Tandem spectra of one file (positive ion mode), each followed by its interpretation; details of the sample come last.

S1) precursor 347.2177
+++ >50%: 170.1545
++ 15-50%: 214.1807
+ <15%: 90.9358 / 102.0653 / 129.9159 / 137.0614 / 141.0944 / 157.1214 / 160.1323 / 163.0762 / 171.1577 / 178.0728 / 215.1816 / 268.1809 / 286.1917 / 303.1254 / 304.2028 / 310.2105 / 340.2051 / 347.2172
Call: Formula candidates: C16H31N2O6+ (57% of fragment height). Retention time: 3.2 min.

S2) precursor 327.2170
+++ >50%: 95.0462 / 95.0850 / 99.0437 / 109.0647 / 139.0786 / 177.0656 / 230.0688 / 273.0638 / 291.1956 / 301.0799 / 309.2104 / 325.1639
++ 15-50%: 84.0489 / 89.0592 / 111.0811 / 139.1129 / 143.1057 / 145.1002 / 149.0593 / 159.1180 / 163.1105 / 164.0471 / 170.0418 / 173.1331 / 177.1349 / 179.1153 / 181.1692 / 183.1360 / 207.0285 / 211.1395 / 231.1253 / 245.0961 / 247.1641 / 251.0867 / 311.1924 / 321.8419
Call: Ion formula probably C18H31O5+. This scan alone may not settle the call. Much of the strong signal is not assigned to this ion. Retention time: 3.5 min.

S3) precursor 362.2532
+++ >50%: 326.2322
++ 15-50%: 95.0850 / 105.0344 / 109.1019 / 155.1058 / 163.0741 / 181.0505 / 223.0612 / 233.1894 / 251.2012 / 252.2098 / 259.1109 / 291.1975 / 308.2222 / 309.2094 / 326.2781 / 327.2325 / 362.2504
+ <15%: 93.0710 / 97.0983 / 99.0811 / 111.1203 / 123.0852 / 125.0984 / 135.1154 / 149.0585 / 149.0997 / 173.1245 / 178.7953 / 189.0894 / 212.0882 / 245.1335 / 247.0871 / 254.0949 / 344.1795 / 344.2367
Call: Mass differences fit HCl to 326.2781, 2 H2O to 326.2322, 3 H2O to 308.2222. By mass alone: 109.1019 C8H13+, 93.0710 C7H9+. Retention time: 3.4 min.

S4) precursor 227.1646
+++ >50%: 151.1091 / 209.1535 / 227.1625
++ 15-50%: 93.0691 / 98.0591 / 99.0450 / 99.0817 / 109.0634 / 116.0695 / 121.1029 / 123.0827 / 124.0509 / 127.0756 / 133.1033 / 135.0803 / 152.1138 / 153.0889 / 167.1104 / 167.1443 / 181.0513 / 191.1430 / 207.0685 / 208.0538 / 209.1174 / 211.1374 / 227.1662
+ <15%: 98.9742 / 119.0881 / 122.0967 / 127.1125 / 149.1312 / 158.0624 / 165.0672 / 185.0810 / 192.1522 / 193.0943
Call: The ion is C13H23O3+. Much of the strong signal is not assigned to this ion. Retention time: 2.9 min.

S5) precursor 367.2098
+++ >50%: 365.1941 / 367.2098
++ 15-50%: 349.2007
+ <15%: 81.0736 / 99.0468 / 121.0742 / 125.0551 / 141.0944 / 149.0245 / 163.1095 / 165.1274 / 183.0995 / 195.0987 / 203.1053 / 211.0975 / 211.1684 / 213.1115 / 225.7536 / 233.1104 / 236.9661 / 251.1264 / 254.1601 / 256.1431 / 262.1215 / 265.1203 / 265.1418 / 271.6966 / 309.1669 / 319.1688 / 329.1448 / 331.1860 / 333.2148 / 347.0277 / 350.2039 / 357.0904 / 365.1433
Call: Mass differences fit H2O to 349.2007, 2 H2O to 331.1860. Retention time: 3.5 min.

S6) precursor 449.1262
+++ >50%: 177.0682 [C7H14O3P+] / 449.1278 [C15H32O9P3+ precursor]
+ <15%: 97.0036 [CH6O3P+] / 178.0700 / 255.0556 / 273.0648 [C8H19O6P2+]
Call: Tentatively CCC1(COP(C)(=O)OCC2(CC)COP(C)(=O)OC2)COP(C)(=O)OC1 (C15H31O9P3, [M+H]+). Class: Organic phosphonic acids and derivatives. Retention time: 2.8 min.
Possible structures for C15H31O9P3 [M+H]+ (probability): 0.66 CCC1(COP(C)(=O)OCC2(CC)COP(C)(=O)OC2)COP(C)(=O)OC1 | 0.34 none of these

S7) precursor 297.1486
+++ >50%: 133.0652 [C9H9O+] / 211.0751 [C14H11O2+ (loss of C5H10O)] / 279.1379 [C19H19O2+ (loss of H2O)] / 297.1489 [C19H21O3+ precursor]
++ 15-50%: 107.0494 [C7H7O+] / 131.0496 [C9H7O+] / 132.0573 / 149.0598 [C9H9O2+] / 177.0904 [C11H13O2+] / 199.0742 [C13H11O2+ (loss of C6H10O)] / 225.0894 [C15H13O2+ (loss of C4H8O)] / 237.0922 [C16H13O2+ (loss of C3H8O)] / 280.1430 / 295.1664
+ <15%: 91.0543 [C7H7+] / 105.0317 / 105.0699 [C8H9+] / 121.0433 / 122.0427 / 134.0663 / 135.0790 / 153.0874 / 159.0783 / 169.0978 / 173.1121 / 191.1055 [C12H15O2+] / 223.1694 / 238.0936 / 241.0865 [C15H13O3+ (loss of C4H8)] / 247.0831 / 251.1033 / 253.1271 / 257.2527 / 277.1540 / 278.1580 / 281.1766
Call: Ion C19H21O3+, likely [M+H]+ of C19H20O3; structure open. Retention time: 3.4 min.

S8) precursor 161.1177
+++ >50%: 97.1011 [C7H13+ (loss of CH2O2 + H2O)] / 107.0854 [C8H11+ (loss of 3 H2O)] / 125.0961 [C8H13O+ (loss of 2 H2O)] / 143.1078 [C8H15O2+ (loss of H2O)]
++ 15-50%: 79.0544 [C6H7+ (loss of C2H10O3)] / 98.1019 / 112.9785 / 126.0985 / 144.1090 / 150.0705 / 161.1214
+ <15%: 83.0837 / 84.9590 / 95.0830 / 96.0918 / 97.9877 / 98.0074 / 100.1029 / 101.0919 / 117.0380 / 119.0968 / 121.0269 / 125.0071 / 133.0436 / 139.0026 / 139.0588 / 142.0932 / 143.9959 / 144.1405 / 146.0804 / 147.0287 / 149.0559 / 155.1290 / 159.0699
Call: Ion C8H17O3+, likely [M+H]+ of C8H16O3; structure open. This scan alone may not settle the call. Retention time: 2.8 min.
Possible structures for C8H16O3 [M+H]+ (probability): 0.23 3-Hydroxyoctanoic acid, CCCCCC(O)CC(=O)O | 0.16 8-Hydroxyoctanoic acid, O=C(O)CCCCCCCO | 0.09 7-Hydroxyoctanoic acid, CC(O)CCCCCC(=O)O | 0.52 none of these

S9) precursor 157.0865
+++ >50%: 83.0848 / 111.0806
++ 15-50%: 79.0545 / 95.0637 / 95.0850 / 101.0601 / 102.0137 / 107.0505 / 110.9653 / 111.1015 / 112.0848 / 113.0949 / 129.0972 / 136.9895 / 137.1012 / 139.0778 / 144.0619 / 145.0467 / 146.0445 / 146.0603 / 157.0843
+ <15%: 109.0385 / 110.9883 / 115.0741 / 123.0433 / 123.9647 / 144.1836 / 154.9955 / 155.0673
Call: The ion is C8H13O3+. Retention time: 2.8 min.

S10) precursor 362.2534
+++ >50%: 326.2333 [C18H32NO4+ (loss of 2 H2O)]
++ 15-50%: 251.2010 [C16H27O2+] / 282.0985 / 308.2207 [C18H30NO3+ (loss of 3 H2O)] / 309.2137 / 327.2313 / 344.2397
+ <15%: 91.0535 [C7H7+] / 105.0330 [C7H5O+] / 121.0997 / 123.1163 [C9H15+] / 135.1172 [C10H15+] / 139.1159 / 141.0896 [C8H13O2+] / 143.1075 [C8H15O2+] / 151.1108 [C10H15O+] / 156.0739 / 160.1378 / 163.0773 / 172.0986 / 187.1120 [C13H15O+] / 189.1101 / 195.1351 / 210.1555 / 214.1409 / 215.1695 / 233.1908 [C16H25O+] / 241.8357 / 243.1674 / 249.1842 [C16H25O2+] / 257.2278 / 303.1567 / 343.1744 / 343.2191 / 360.2436 / 362.2498 [C18H36NO6+ precursor]
Call: Ion formula probably C18H36NO6+. Retention time: 3.4 min.

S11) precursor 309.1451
+++ >50%: 291.1348 [C15H19N2O4+ (loss of H2O)] / 309.1463 [C15H21N2O5+ precursor]
++ 15-50%: 307.1498
+ <15%: 99.0433 / 121.0395 [C6H5N2O+] / 133.1034 / 141.0910 / 147.0409 / 195.0991 / 214.1068 / 223.1241 / 225.0959 / 247.1442 / 273.1233 [C15H17N2O3+ (loss of 2 H2O)] / 290.9482 / 292.1382 / 293.1391 / 293.1758 / 294.1185
Call: Ion C15H21N2O5+, likely [M+H]+ of C15H20N2O5; structure open. Retention time: 3.2 min.

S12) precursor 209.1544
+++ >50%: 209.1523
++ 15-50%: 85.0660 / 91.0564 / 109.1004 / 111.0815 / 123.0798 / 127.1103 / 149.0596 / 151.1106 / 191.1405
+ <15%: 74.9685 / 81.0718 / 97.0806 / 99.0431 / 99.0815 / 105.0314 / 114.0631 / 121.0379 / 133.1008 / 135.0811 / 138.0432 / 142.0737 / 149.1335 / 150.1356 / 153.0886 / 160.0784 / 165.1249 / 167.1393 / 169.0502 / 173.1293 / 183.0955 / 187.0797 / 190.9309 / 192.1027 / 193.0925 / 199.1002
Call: Ion formula probably C13H21O2+. Retention time: 3.0 min.

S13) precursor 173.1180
+++ >50%: 109.1022 [C8H13+ (loss of CH2O2 + H2O)] / 155.1071 [C9H15O2+ (loss of H2O)] / 173.1169 [C9H17O3+ precursor]
++ 15-50%: 132.0059 / 156.1100
+ <15%: 77.0835 / 87.0407 / 88.0172 / 91.0535 [C7H7+ (loss of C2H10O3)] / 93.0679 / 95.0889 / 105.0336 / 116.9642 / 116.9951 / 120.0905 / 127.0808 / 130.9355 / 136.9709 / 137.0919 / 137.1105 / 144.1191 / 149.0269 / 154.8659 / 154.9732 / 160.9854 / 163.0250 / 171.0570
Call: Ion C9H17O3+, likely [M+H]+ of C9H16O3; structure open. Retention time: 3.4 min.

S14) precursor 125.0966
+++ >50%: 125.0962 [C8H13O+ precursor]
++ 15-50%: 97.1018 [C7H13+ (loss of CO)] / 107.0867 [C8H11+ (loss of H2O)]
+ <15%: 79.0554 [C6H7+ (loss of C2H6O)] / 81.0700 [C6H9+ (loss of C2H4O)] / 83.0475 / 83.0837 / 84.9608 / 95.0830 / 98.1038 / 105.0663 / 108.0889 / 109.1028 / 113.0440 / 116.0935
Call: Ion C8H13O+, likely [M+H]+ of C8H12O; structure open. This scan alone may not settle the call. Retention time: 2.8 min.
Possible structures for C8H12O [M+H]+ (probability): 0.08 2-methylidene-3-prop-1-en-2-yloxolane, C=C(C)C1CCOC1=C | 0.07 5-methyl-3-methylidenehex-4-en-2-one, C=C(C=C(C)C)C(C)=O | 0.05 5-methylcyclohex-2-ene-1-carbaldehyde, CC1CC=CC(C=O)C1 | 0.04 5-Methyl-3-methylene-5-hexen-2-one, C=C(C)CC(=C)C(C)=O | 0.76 none of these

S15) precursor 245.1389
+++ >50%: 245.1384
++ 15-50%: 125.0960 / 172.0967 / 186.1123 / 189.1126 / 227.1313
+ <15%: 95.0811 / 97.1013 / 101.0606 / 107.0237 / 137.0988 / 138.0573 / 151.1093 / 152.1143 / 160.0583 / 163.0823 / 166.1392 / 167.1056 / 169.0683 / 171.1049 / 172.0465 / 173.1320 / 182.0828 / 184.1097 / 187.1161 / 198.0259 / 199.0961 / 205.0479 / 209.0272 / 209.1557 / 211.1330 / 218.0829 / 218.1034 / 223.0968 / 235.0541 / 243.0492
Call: Ion formula probably C12H21O5+. This scan alone may not settle the call. Retention time: 3.0 min.

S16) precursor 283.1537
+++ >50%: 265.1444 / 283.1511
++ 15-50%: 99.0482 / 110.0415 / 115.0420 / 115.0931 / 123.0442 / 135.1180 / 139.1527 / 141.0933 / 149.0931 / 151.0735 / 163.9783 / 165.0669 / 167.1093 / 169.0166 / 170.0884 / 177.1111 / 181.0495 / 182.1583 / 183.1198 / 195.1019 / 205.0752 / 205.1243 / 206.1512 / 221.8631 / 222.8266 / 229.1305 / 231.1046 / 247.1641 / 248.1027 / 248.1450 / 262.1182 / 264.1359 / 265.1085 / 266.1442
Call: Mass differences fit H2O to 265.1444. By mass alone: 135.1180 C10H15+. Retention time: 2.9 min.

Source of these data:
Organism: Homo sapiens
Mass spectrometer: maXis (Bruker Daltonics maXis series)
Preparation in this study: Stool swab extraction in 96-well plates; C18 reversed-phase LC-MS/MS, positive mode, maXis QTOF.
Sample metadata: material: human stool
Data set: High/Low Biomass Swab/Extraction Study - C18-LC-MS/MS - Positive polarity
Tags: HighBiomass, LowBiomass
